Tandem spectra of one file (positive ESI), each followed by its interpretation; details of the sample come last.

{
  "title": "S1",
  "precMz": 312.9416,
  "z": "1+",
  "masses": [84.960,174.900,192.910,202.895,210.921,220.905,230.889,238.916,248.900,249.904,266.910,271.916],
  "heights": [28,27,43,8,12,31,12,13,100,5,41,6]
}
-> Reads as inorganic or metal-containing ion. Confidence 0.80. It comes off at 3.1 min.

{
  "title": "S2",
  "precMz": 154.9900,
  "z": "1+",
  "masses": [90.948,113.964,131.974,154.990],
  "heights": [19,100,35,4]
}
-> Reads as inorganic or metal-containing ion. Confidence 0.80. It comes off at 3.2 min.

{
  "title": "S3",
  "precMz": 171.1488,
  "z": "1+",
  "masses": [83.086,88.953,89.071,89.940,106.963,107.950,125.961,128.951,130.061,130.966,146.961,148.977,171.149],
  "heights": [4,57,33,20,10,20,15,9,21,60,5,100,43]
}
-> Ion formula C9H19N2O+; adduct and structure open. This scan alone may not settle the call. Much of the strong signal is not assigned to this ion. It comes off at 3.2 min.

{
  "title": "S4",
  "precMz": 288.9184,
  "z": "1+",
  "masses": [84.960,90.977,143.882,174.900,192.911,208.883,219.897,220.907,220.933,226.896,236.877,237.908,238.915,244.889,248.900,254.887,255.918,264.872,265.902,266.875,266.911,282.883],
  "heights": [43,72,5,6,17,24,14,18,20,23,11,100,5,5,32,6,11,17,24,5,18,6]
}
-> Reads as inorganic or metal-containing ion. Confidence 0.80. It comes off at 3.2 min.

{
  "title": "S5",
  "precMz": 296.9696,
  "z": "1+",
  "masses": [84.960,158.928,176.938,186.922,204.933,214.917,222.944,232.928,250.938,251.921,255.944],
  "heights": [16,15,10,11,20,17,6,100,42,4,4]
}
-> Reads as inorganic or metal-containing ion. Confidence 0.80. It comes off at 3.3 min.

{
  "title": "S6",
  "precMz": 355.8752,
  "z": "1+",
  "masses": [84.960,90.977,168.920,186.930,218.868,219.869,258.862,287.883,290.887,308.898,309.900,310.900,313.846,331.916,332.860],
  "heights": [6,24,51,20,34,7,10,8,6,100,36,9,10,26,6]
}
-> Reads as inorganic or metal-containing ion. Confidence 0.80. It comes off at 3.4 min.

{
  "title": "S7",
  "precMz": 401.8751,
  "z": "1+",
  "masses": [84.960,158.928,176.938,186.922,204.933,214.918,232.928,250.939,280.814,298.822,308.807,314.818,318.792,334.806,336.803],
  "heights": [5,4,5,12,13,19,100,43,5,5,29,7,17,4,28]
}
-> Reads as inorganic or metal-containing ion. Confidence 0.80. It comes off at 3.4 min.

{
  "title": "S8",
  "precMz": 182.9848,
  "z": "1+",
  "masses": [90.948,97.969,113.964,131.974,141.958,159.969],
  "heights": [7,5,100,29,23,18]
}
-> Reads as inorganic or metal-containing ion. Confidence 0.80. It comes off at 3.4 min.

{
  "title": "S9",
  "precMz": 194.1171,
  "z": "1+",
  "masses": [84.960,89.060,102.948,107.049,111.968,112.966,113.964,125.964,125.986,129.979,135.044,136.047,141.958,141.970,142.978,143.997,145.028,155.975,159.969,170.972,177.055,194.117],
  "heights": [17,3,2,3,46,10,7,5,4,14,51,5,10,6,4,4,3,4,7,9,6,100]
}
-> Ion formula C11H16NO2+; adduct and structure open. This scan alone may not settle the call. It comes off at 3.4 min.

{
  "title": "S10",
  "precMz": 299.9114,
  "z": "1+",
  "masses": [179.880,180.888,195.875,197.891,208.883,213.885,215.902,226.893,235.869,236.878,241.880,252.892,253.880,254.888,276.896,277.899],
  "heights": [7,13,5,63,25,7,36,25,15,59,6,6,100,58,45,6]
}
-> Reads as inorganic or metal-containing ion. Confidence 0.80. It comes off at 3.4 min.

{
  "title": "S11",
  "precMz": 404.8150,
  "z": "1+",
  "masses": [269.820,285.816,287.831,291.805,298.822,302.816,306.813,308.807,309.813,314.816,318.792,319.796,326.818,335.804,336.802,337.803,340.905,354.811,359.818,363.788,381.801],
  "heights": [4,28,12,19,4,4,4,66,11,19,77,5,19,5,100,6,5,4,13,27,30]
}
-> Reads as inorganic or metal-containing ion. Confidence 0.80. It comes off at 3.4 min.

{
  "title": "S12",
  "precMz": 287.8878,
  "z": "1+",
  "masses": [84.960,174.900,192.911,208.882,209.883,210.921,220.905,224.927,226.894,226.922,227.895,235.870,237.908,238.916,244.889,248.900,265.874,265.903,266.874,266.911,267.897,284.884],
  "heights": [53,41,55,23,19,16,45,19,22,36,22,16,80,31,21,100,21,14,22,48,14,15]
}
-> Reads as inorganic or metal-containing ion. Confidence 0.80. It comes off at 3.4 min.

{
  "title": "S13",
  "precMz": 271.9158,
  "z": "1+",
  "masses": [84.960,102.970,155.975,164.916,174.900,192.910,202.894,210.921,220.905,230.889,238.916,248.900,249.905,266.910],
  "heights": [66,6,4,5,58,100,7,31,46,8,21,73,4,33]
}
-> Reads as inorganic or metal-containing ion. Confidence 0.80. It comes off at 3.4 min.

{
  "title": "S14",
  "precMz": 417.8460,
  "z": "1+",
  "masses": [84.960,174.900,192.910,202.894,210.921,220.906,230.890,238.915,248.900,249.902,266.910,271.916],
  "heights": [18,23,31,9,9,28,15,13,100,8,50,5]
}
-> Reads as inorganic or metal-containing ion. Confidence 0.80. It comes off at 3.4 min.

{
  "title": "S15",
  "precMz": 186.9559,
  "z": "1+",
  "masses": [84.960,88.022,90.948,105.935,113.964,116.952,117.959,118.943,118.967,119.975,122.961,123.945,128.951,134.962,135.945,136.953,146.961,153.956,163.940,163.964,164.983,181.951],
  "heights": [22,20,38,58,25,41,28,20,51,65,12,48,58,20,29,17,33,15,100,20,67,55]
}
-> Reads as inorganic or metal-containing ion. Confidence 0.80. It comes off at 3.5 min.

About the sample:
Instrument: Q Exactive
Sample: run type: blank; method: C18 UHPLC, Q Exactive, positive mode
Project: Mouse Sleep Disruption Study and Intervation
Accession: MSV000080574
